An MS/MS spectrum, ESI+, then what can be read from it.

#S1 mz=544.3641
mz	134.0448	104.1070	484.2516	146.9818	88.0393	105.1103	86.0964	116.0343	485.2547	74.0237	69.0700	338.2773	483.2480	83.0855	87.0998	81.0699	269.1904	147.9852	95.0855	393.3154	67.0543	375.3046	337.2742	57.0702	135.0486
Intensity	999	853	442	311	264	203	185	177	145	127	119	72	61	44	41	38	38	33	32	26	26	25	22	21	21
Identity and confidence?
Tentative composition C32H50NO6+. Another ion of the same compound would help confirm this. Estimated probability 0.55. RT 6.3 min.

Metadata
Species: Alternaria
MS platform: Q Exactive
Study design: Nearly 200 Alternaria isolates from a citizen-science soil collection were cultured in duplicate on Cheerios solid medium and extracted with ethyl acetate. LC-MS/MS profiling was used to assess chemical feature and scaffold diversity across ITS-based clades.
Extract: ethyl acetate
Material: fungal culture extract
Time: 3 weeks
Method: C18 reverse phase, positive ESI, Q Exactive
Dataset: Chemical and Genetic Fungal Diversity
